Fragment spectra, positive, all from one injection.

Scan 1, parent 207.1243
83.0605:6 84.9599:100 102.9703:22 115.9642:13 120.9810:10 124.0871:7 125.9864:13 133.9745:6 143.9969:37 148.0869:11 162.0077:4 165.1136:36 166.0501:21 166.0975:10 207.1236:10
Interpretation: Ion formula probably C10H15N4O+. The call may need more than this one scan. Much of the strong signal is not assigned to this ion. It comes off at 5.3 min.

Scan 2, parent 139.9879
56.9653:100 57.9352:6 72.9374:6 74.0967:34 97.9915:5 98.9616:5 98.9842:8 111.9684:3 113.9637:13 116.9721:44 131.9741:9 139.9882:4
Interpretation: Likely inorganic or metal-containing ion. Estimated probability 0.80. It comes off at 5.3 min.

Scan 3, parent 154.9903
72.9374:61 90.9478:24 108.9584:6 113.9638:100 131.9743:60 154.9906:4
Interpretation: Likely inorganic or metal-containing ion. Estimated probability 0.80. It comes off at 5.3 min.

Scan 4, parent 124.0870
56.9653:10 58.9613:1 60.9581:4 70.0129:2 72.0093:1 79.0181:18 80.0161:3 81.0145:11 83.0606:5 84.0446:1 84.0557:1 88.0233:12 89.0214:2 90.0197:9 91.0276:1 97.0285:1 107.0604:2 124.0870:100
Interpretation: Ion formula probably C6H10N3+. It comes off at 5.3 min.

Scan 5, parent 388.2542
89.0599:63[C4H9O2+ (piece *CCOCCO)] 129.0911:100[C7H13O2+] 133.0860:40[C6H13O3+ (piece *CCOCCOCCO)] 136.8464:5 177.1125:8[C8H17O4+ (piece *CCOCCOCCOCCO)] 295.1790:5 361.1325:5 371.2286:7[C16H35O9+ loss of NH3] 383.9814:6
Interpretation: Likely Octaethylene glycol, OCCOCCOCCOCCOCCOCCOCCOCCO (C16H34O9, [M+NH4]+). Estimated probability 0.85. It comes off at 5.3 min.
Structure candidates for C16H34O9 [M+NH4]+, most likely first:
- Octaethylene glycol, OCCOCCOCCOCCOCCOCCOCCOCCO: 85%
- not listed: 15%

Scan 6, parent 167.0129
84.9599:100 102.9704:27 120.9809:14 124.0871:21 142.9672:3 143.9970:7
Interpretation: Probably not a sample metabolite as such: calcium adduct ion, CaC5H7N2O2+. Estimated probability 0.89. It comes off at 5.3 min.

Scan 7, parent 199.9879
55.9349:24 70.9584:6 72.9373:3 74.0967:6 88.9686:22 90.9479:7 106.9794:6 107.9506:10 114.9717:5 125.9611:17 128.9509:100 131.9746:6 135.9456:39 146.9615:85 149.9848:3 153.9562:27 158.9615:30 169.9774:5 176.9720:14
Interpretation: Likely inorganic or metal-containing ion. Estimated probability 0.80. It comes off at 5.3 min.

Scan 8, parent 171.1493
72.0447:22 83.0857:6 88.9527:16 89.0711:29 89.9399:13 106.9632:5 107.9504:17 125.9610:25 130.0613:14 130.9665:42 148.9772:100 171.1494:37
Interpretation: Ion formula probably C9H19N2O+. Much of the strong signal is not assigned to this ion. It comes off at 5.4 min.

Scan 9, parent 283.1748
57.0705:17[C4H9+] 69.0703:4[C5H9+] 71.0860:13[C5H11+] 83.0857:4[C6H11+] 85.1014:5[C6H13+] 89.0599:81[C4H9O2+] 133.0858:24[C6H13O3+] 177.1122:4 242.2846:100 242.3078:5 283.1739:3[C12H27O7+ (precursor)]
Interpretation: The ion is C12H27O7+. Class: Organooxygen compounds. May be an in-source fragment. Estimated probability 1.00. It comes off at 5.4 min.

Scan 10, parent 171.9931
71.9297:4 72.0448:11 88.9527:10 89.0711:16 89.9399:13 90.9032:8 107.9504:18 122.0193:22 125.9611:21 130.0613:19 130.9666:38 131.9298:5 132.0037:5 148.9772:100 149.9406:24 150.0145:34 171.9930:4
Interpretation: Likely inorganic or metal-containing ion. Estimated probability 0.80. It comes off at 5.4 min.

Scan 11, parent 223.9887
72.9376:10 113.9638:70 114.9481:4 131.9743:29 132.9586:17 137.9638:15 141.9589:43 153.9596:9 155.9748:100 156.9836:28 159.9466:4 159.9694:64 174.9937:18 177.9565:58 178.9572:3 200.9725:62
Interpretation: Likely inorganic or metal-containing ion. Estimated probability 0.80. It comes off at 5.4 min.

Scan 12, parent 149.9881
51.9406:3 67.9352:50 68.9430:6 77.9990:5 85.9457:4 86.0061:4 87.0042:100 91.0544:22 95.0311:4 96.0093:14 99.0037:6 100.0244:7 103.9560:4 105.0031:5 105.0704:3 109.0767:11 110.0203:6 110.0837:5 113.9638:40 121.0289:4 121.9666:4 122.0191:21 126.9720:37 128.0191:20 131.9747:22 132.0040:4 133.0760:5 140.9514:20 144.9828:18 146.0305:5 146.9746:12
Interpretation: No confident formula. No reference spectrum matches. It comes off at 5.4 min.

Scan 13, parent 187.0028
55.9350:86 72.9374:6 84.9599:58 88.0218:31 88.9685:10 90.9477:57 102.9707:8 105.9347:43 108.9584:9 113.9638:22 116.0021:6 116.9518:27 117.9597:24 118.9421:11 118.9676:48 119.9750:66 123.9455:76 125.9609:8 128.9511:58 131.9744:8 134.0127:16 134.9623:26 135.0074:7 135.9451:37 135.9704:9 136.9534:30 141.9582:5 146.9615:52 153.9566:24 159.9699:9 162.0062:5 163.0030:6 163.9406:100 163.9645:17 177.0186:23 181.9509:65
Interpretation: Likely inorganic or metal-containing ion. Estimated probability 0.80. It comes off at 5.4 min.

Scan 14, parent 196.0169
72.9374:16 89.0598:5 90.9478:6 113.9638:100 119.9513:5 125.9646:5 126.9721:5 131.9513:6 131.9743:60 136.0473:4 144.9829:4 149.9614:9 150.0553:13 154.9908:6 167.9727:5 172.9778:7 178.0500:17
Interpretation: Likely inorganic or metal-containing ion. Estimated probability 0.80. It comes off at 5.5 min.

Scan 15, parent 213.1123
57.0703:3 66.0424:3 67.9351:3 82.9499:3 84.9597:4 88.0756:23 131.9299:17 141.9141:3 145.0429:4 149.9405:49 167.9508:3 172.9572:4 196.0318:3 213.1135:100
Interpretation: Likely inorganic or metal-containing ion. Estimated probability 0.80. It comes off at 5.5 min.

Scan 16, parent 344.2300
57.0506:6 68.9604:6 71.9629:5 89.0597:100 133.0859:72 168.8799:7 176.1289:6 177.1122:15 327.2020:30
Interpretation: Fragments with one fitting formula: 133.0859 C6H13O3+, 89.0597 C4H9O2+. Often a marker: 133.0859 (polyethylene glycol unit), 89.0597 (polyethylene glycol unit); isomers are possible. No confident formula. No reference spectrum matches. It comes off at 5.5 min.

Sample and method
MS platform: Q Exactive
Preparation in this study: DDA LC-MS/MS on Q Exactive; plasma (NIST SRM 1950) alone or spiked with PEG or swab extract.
Material: polyethylene glycol
Run type: standard
Method: DDA, Q Exactive
Data set: KendrickMassFilter EvaluationDataset PUBLIC
Repository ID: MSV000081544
